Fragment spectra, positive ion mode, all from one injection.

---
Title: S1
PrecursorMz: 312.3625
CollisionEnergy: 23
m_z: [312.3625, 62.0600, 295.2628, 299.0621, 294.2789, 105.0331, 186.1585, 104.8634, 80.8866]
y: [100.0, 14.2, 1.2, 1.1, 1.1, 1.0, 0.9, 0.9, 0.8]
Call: No confident match or formula. RT 290 s.

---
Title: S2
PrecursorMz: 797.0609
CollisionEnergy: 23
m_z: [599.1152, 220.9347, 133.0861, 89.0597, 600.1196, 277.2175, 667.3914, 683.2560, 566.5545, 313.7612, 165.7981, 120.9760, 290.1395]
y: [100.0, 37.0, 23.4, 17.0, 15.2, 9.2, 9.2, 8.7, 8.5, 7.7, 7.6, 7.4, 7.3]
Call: No annotation. RT 178 s.

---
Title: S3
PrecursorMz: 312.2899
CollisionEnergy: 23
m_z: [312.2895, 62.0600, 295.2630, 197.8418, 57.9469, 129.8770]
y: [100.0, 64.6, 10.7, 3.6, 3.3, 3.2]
annotation: ["precursor", "C2H8NO+", "C19H35O2+ (loss of NH3)", null, null, null]
Call: C19H38NO2+; most likely C19H37NO2 as [M+H]+. No structure assigned. Class: Organonitrogen compounds. The spectrum may be mixed. RT 289 s.

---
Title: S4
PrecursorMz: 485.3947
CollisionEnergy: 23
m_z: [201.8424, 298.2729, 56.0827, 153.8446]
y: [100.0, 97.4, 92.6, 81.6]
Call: Ion formula probably C27H53N2O5+. This ion alone may not settle the call. Some main peaks are unassigned, so the spectrum may be mixed. RT 165 s.

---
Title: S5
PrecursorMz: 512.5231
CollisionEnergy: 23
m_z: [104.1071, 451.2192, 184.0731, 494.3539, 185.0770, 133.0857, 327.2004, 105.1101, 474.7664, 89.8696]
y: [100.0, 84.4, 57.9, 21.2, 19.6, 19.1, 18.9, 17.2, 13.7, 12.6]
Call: No annotation. RT 302 s.

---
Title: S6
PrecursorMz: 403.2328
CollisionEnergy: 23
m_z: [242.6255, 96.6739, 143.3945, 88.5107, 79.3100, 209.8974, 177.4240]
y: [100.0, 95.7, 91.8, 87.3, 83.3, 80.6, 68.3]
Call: Ion formula probably C20H35O8+. May be an in-source fragment. Some main peaks are unassigned, so the spectrum may be mixed. RT 238 s.

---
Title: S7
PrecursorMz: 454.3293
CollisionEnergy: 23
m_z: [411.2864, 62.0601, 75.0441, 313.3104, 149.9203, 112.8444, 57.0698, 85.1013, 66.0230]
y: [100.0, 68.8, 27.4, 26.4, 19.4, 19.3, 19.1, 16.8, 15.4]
annotation: ["C20H44O6P+ (loss of C2H5N)", "C2H8NO+", "C3H7O2+", "C20H41O2+", null, null, "C4H9+", "C6H13+", null]
Call: A weak lead: LPE O-17:0, C22H48NO6P, [M+H]+. RT 309 s.

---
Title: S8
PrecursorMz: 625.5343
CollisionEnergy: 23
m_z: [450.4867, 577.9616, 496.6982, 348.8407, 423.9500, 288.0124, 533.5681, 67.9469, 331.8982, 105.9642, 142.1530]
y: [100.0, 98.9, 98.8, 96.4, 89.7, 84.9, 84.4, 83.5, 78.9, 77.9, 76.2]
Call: Reads as inorganic or metal-containing ion. RT 314 s.

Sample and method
Sample origin: Homo sapiens
Mass spectrometer: Thermo Orbitrap Exploris 240
This injection: time: 24 hours post infection; strain: HFF-hTERT fibroblasts; material: cultured fibroblast cells; treatment: HCMV infection (TB40/E-GFP); chromatography: Reversed phase; Phenomenex Kinetex C18 (100 x 2.1mm,2.6um)
Dataset: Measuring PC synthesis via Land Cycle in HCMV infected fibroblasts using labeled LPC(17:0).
